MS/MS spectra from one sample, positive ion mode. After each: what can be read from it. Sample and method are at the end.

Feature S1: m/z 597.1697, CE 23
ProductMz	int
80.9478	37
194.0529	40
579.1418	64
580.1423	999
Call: Mass differences fit NH3 to 580.1423. Tentative formulas, best first: C27H30N2NaO12+ 0.18; C33H29N2O7S+ 0.18. RT = 129 s

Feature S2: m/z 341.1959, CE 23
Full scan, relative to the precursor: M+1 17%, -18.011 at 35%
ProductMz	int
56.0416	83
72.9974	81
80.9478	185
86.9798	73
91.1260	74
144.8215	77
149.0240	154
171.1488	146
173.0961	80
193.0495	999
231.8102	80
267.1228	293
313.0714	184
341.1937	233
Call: Best ion formula, uncertain: C18H29O6+. Another ion of the same compound would help confirm this. RT = 130 s

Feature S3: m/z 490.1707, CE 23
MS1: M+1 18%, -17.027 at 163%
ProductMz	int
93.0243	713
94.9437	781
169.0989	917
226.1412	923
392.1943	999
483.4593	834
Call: Best ion formula, uncertain: C24H28NO10+. Another ion of the same compound would help confirm this. RT = 130 s

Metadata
Organism or sample type: Homo sapiens
Acquired on: Thermo Orbitrap Exploris 240
Preparation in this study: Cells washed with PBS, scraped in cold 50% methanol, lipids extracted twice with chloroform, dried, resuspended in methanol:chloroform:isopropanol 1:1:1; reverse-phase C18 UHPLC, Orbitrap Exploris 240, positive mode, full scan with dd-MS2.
Material: cultured fibroblast cells
Strain: HFF-hTERT fibroblasts
Time: 24 hours post infection
Treatment: HCMV infection (TB40/E-GFP)
Project: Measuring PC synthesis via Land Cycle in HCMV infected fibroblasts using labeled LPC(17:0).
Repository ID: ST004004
